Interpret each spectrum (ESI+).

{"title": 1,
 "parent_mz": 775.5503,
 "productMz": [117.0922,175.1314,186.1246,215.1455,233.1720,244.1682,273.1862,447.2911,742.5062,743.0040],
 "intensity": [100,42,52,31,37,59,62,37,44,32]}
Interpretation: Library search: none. No confident formula. Observed at 8.5 min.

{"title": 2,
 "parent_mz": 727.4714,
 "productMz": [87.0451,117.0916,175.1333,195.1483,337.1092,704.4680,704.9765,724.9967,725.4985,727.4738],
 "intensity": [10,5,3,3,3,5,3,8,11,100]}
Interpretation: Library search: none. No confident formula. Small ions: 117.0916 C6H13O2+. Observed at 8.6 min.

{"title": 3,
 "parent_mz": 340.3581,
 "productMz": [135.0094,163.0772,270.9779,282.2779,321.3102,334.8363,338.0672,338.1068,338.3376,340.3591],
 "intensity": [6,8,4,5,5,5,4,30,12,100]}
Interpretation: Best ion formula, uncertain: C22H46NO+. A better scan would help confirm this. Observed at 8.6 min.

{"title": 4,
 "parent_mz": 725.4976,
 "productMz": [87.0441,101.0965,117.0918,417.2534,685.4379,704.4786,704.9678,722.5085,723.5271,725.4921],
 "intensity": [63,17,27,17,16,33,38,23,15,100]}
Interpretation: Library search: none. No confident formula. Small ions: 117.0918 C6H13O2+, 101.0965 C6H13O+, 87.0441 C4H7O2+. Observed at 8.6 min.

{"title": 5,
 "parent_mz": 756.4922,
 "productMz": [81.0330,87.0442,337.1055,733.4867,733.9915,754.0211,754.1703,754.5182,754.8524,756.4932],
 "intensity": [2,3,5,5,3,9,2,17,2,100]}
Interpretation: Best ion formula, uncertain: C40H70NO12+. A better scan would help confirm this. Observed at 8.7 min.

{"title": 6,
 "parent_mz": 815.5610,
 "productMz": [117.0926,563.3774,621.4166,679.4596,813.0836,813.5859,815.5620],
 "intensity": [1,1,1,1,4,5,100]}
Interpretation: Best ion formula, uncertain: C42H82NNaO10P+. What was isolated is the M+1 isotope of that ion. Observed at 8.8 min.

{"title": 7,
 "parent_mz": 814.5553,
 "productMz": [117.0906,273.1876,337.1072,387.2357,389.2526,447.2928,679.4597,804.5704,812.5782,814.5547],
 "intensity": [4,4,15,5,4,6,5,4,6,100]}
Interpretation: Best ion formula, uncertain: C42H82NNaO10P+. Observed at 8.8 min.

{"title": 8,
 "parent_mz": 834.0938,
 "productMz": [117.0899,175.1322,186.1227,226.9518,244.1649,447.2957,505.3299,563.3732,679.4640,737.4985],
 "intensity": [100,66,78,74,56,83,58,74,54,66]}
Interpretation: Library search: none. No confident formula. Observed at 8.9 min.

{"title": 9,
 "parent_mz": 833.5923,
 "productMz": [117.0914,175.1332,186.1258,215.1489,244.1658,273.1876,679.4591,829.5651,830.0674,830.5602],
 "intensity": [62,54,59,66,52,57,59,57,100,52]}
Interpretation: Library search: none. No confident formula. Small ions: 117.0914 C6H13O2+. Observed at 8.9 min.

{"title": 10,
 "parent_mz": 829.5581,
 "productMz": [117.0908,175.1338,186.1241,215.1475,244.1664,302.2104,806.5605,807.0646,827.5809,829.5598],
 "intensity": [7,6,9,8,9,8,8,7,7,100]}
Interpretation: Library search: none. No confident formula. Observed at 9.0 min.

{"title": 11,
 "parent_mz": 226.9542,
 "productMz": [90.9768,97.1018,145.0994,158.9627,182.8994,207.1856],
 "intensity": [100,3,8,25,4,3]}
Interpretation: Reads as salt cluster ion (C3HO4F3Na3+). Observed at 9.0 min.

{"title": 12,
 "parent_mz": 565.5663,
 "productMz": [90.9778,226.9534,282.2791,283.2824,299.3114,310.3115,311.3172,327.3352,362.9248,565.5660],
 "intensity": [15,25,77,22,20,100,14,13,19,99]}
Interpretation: [M+H]+ of C36H72N2O2; probably N-[2-(hexadecanoylamino)ethyl]octadecanamide, CCCCCCCCCCCCCCCCCC(=O)NCCNC(=O)CCCCCCCCCCCCCCC or a near isomer. Observed at 9.0 min.
Fragment ions: 282.2791: C18H36NO+; 310.3115: C20H40NO+; 327.3352: C20H43N2O+; 565.5660: precursor
Candidates for C36H72N2O2 [M+H]+, with the chance of each: N-[2-(hexadecanoylamino)ethyl]octadecanamide, CCCCCCCCCCCCCCCCCC(=O)NCCNC(=O)CCCCCCCCCCCCCCC: 74%; none of these: 26%

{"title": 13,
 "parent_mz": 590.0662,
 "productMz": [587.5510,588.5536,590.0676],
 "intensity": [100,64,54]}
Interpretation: Reads as inorganic or metal-containing ion. A better scan would help confirm this. Observed at 9.1 min.

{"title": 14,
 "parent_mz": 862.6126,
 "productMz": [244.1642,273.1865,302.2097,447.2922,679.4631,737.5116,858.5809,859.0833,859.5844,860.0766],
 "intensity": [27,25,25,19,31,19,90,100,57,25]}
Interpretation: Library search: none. No confident formula. Observed at 9.1 min.

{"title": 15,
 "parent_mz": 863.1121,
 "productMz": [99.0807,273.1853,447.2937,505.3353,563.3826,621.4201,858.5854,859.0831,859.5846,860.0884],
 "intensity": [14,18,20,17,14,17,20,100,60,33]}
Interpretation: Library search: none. No confident formula. Small ions: 99.0807 C6H11O+. Observed at 9.2 min.

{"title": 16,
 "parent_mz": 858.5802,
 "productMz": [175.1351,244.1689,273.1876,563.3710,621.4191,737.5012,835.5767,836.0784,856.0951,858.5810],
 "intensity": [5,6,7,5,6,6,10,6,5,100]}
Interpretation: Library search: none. No confident formula. Observed at 9.2 min.

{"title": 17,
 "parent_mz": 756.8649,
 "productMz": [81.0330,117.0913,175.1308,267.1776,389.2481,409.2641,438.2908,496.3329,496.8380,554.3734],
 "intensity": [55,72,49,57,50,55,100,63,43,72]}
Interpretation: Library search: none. No confident formula. Small ions: 117.0913 C6H13O2+. Observed at 9.3 min.

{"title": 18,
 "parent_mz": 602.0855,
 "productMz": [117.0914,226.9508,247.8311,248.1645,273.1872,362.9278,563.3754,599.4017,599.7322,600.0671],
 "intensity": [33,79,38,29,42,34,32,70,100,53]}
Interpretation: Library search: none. No confident formula. Small ions: 117.0914 C6H13O2+. Observed at 9.3 min.

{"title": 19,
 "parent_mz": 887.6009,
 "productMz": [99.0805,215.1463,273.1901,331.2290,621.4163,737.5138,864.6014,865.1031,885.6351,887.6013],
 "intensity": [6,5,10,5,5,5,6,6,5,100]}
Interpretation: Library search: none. No confident formula. Small ions: 99.0805 C6H11O+. Observed at 9.3 min.

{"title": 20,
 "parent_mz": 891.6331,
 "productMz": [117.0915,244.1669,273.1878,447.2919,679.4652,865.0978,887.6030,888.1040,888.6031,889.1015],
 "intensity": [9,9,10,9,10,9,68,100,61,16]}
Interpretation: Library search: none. No confident formula. Small ions: 117.0915 C6H13O2+. Observed at 9.3 min.

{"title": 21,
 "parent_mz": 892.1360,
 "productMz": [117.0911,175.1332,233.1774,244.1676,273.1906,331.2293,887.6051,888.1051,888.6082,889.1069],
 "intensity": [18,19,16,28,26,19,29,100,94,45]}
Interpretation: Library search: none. No confident formula. Small ions: 117.0911 C6H13O2+. Observed at 9.4 min.

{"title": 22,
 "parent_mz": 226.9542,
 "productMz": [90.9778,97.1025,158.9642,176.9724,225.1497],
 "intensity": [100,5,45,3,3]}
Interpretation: Reads as salt cluster ion (C3HO4F3Na3+). Observed at 9.4 min.

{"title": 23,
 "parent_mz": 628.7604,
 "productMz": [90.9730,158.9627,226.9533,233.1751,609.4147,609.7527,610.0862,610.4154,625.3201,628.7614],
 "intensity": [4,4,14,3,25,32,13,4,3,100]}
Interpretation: Reads as inorganic or metal-containing ion. A better scan would help confirm this. Observed at 9.4 min.

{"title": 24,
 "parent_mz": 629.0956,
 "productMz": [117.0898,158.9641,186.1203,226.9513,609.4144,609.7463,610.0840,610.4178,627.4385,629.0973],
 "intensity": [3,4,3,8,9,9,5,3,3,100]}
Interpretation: Reads as inorganic or metal-containing ion. A better scan would help confirm this. Observed at 9.4 min.

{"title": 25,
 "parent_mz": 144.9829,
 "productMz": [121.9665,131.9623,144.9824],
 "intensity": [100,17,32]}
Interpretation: Reads as inorganic or metal-containing ion. Observed at 9.5 min.

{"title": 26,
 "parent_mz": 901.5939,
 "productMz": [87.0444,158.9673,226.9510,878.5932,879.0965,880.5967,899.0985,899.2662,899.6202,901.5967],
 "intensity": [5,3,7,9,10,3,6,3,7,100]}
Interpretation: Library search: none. No confident formula. Small ions: 87.0444 C4H7O2+. Observed at 9.5 min.

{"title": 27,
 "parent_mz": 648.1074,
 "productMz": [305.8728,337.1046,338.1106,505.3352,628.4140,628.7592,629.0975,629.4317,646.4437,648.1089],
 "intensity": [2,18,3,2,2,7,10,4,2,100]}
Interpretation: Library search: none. No confident formula. Observed at 9.7 min.

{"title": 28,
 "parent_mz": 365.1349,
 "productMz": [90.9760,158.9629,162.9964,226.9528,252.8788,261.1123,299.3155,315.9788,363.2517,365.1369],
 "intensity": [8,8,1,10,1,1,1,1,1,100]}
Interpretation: Best ion formula, uncertain: C20H22NaO5+. A better scan would help confirm this. Observed at 9.7 min.

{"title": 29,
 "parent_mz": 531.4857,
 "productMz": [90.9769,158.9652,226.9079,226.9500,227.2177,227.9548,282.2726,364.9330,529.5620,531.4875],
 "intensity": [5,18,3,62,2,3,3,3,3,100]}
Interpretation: Ion formula C32H64N2NaO2+; adduct and structure open. Another ion of the same compound would help confirm this. Observed at 9.7 min.

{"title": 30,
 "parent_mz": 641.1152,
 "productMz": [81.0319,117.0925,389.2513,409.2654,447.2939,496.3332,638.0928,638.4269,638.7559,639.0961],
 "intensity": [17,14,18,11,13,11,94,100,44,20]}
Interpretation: Best ion formula, uncertain: C30H25O16+. A better scan would help confirm this. Much of the strong signal is not assigned to this ion. Observed at 9.7 min.

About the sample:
Sample origin: Homo sapiens
MS platform: maXis
Preparation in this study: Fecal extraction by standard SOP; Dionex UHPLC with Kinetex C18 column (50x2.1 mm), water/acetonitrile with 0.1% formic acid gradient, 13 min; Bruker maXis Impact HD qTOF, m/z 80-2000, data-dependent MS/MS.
Material: feces
Dataset: Danone fermentation study
Repository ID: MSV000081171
